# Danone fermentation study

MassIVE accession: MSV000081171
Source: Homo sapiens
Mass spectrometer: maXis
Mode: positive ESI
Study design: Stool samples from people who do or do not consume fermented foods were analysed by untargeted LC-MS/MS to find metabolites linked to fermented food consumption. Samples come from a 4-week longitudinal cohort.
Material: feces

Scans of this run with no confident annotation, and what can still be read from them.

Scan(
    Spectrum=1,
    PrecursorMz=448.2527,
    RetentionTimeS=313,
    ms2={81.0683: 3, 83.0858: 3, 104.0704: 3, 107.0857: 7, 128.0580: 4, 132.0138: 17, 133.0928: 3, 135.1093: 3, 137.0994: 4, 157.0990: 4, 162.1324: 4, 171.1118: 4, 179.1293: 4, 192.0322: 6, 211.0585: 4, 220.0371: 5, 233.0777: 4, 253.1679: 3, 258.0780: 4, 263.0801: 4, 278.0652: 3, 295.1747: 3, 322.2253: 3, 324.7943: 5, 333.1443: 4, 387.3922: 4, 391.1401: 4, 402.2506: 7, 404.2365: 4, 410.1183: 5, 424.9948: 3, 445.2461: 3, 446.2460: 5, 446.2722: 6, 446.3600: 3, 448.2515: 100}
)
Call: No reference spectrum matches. Formula: undetermined. By mass alone: 107.0857 C8H11+, 104.0704 C4H10NO2+, 83.0858 C6H11+.

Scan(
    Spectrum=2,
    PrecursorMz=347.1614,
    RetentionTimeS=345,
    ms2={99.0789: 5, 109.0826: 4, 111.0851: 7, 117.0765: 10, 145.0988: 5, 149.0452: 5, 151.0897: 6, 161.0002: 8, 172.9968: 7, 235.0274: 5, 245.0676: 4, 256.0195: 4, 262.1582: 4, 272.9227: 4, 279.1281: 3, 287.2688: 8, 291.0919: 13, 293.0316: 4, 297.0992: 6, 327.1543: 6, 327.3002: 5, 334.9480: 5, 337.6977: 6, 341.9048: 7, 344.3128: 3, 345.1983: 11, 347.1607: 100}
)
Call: Best ion formula, uncertain: C14H29NaO6P+. This scan alone may not settle the call.

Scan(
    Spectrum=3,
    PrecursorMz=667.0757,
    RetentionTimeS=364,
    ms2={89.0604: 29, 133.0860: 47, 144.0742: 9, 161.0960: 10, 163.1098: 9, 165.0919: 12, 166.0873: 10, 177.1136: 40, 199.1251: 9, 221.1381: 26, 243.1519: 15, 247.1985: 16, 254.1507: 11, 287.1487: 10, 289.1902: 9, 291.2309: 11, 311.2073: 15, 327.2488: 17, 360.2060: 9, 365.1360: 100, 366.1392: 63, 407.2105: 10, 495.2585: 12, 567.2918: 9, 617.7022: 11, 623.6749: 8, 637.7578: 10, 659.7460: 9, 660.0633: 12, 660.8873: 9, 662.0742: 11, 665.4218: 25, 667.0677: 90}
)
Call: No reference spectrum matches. Formula: undetermined. By mass alone: 133.0860 C6H13O3+, 89.0604 C4H9O2+.
